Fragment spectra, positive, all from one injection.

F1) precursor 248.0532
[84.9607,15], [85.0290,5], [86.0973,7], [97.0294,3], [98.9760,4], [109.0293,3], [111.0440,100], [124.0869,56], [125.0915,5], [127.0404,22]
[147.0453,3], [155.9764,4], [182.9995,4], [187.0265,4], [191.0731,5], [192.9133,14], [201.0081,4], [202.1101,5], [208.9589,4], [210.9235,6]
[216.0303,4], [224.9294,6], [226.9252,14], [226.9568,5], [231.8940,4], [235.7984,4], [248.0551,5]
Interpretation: The ion is C10H11NNaO5+. This ion alone may not settle the call. RT = 1.6 min

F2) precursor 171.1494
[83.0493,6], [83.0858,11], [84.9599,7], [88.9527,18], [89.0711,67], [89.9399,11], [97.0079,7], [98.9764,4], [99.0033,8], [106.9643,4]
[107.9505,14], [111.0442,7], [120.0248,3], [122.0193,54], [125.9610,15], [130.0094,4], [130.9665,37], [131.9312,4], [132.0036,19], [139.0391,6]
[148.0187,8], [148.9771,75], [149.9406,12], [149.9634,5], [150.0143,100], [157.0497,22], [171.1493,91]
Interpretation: Ion formula probably C9H19N2O+. May be an in-source fragment. Some main peaks are unassigned, so the spectrum may be mixed. RT = 1.6 min

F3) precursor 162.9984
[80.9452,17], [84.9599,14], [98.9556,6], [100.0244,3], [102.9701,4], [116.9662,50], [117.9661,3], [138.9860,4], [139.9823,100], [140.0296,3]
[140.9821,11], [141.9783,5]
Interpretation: Reads as inorganic or metal-containing ion. RT = 1.6 min

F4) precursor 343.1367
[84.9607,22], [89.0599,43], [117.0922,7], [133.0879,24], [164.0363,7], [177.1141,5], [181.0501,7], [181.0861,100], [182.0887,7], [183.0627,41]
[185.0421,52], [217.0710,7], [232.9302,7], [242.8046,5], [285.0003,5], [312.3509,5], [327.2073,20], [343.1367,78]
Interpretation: Ion formula probably C16H23O8+. This ion alone may not settle the call. RT = 1.6 min

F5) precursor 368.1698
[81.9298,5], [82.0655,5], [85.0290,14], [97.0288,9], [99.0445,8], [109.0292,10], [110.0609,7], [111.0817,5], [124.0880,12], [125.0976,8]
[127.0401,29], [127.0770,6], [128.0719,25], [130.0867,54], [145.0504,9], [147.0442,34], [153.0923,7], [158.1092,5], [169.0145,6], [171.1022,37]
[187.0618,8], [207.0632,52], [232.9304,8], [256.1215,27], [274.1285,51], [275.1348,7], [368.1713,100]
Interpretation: Ion formula probably C18H26NO7+. This scan alone may not settle the call. RT = 1.6 min.
Peak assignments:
82.0655 = C5H8N+
85.0290 = C4H5O2+
97.0288 = C5H5O2+
99.0445 = C5H7O2+
109.0292 = C6H5O2+
110.0609 = C6H8NO+
130.0867 = C6H12NO2+
145.0504 = C6H9O4+
147.0442 = C9H7O2+
171.1022 = C9H15O3+ (loss of C9H11NO4)
187.0618 = C11H9NO2+•
274.1285 = C12H20NO6+ (loss of C6H6O)
368.1713 = precursor

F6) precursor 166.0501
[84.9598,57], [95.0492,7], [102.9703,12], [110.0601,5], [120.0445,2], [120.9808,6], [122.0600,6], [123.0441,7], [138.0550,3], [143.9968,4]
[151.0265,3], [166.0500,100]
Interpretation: Reads as calcium adduct ion (CaC2H12N3O3+). RT = 1.6 min

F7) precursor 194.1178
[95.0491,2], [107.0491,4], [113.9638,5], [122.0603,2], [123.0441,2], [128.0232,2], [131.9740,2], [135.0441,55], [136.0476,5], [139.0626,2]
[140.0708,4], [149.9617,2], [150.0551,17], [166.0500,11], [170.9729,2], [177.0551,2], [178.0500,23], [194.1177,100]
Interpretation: Likely formula C11H15NO2 ([M+H]+, ion C11H16NO2+). RT = 1.6 min.
Peak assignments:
107.0491 = C7H7O+ (loss of C4H9NO)
135.0441 = C8H7O2+ (loss of C3H9N)
140.0708 = C7H10NO2+ (loss of C4H6)
150.0551 = C8H8NO2+ (loss of C3H8)
194.1177 = precursor

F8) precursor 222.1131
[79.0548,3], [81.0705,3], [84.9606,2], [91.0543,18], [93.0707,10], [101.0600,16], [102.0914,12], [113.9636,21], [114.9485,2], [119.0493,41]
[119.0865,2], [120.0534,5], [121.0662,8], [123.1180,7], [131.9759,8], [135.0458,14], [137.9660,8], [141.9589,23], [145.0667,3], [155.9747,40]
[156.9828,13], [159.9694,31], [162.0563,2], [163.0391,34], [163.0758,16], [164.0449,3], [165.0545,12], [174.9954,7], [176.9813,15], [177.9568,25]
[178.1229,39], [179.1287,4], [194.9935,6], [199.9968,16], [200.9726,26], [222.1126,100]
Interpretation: The ion is C12H16NO3+. RT = 1.6 min

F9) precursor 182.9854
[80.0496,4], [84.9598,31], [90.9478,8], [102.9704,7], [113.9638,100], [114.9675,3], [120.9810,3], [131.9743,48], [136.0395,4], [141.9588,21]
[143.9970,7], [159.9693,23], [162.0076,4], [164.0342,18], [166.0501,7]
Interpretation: Reads as inorganic or metal-containing ion. RT = 1.6 min

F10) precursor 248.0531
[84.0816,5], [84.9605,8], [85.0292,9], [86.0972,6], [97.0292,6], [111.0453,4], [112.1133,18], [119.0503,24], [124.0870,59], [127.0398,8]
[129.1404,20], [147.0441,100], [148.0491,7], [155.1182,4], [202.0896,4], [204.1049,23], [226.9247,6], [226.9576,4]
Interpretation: The ion is C10H11NNaO5+. This ion alone may not settle the call. RT = 1.7 min

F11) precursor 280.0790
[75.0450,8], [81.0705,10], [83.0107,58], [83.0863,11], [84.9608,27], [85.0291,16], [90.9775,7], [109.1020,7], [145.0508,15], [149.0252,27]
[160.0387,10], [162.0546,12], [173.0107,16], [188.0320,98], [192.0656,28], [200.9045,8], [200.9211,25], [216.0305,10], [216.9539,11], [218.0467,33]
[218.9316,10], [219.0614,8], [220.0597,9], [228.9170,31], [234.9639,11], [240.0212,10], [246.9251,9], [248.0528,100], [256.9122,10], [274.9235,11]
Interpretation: Neutral losses: CH4O to 248.0528. Low-mass fragments fit 85.0291 C4H5O2+, 83.0863 C6H11+, 81.0705 C6H9+, 75.0450 C3H7O2+. RT = 1.7 min

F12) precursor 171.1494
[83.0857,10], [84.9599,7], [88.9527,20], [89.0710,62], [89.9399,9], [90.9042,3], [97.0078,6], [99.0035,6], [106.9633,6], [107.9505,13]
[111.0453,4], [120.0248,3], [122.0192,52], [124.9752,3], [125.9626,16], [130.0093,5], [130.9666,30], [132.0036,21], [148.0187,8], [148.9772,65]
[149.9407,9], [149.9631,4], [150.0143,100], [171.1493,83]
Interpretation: Ion formula probably C9H19N2O+. This spectrum alone may not be enough to confirm it. Some main peaks are unassigned, so the spectrum may be mixed. RT = 1.7 min

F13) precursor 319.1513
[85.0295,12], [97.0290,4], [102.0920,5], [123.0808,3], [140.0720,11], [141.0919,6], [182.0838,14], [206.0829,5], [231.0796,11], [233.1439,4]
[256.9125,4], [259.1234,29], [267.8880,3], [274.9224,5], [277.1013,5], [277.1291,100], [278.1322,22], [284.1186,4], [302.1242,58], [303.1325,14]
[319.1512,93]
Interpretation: Candidate ion formulas, none certain: C13H23N2O7+ 0.33; C14H27N2O2S2+ 0.22. Neutral losses: NH3 to 302.1242. Low-mass fragments fit 141.0919 C8H13O2+, 102.0920 C5H12NO+. RT = 1.7 min

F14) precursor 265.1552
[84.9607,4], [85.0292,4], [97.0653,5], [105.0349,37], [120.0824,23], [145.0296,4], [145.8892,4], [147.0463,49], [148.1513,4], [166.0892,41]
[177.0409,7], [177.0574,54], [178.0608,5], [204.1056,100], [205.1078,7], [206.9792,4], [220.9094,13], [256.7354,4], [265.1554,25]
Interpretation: The ion is C14H21N2O3+. This scan alone may not settle the call. Some main peaks are unassigned, so the spectrum may be mixed. RT = 1.7 min

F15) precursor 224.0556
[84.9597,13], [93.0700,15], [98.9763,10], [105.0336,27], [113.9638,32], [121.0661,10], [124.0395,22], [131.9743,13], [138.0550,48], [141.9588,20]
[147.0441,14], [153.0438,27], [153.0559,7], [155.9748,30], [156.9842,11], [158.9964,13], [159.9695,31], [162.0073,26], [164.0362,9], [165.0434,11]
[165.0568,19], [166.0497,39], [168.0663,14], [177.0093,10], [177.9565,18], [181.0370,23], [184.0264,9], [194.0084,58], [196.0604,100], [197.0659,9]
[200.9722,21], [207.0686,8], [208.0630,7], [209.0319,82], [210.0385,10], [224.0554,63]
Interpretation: Likely formula C10H9NO5 ([M+H]+, ion C10H10NO5+). RT = 1.8 min.
Peak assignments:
93.0700 = C7H9+ (loss of C3HNO5)
105.0336 = C7H5O+ (loss of C3H5NO4)
124.0395 = C6H6NO2+ (loss of C4H4O3)
138.0550 = C7H8NO2+ (loss of C3H2O3)
147.0441 = C9H7O2+ (loss of CH3NO3)
166.0497 = C8H8NO3+ (loss of C2H2O2)
168.0663 = C8H10NO3+ (loss of C2O2)
181.0370 = C8H7NO4+•
196.0604 = C9H10NO4+ (loss of CO)
209.0319 = C9H7NO5+•
224.0554 = precursor

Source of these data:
Organism: Zea mays
Mass spectrometer: Q-Exactive
Preparation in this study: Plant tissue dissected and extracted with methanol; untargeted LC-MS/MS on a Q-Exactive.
Extract: methanol
Material: corn plant tissue
Treatment: untreated control
Dataset: Corn-Bacillus Interaction V
Tags: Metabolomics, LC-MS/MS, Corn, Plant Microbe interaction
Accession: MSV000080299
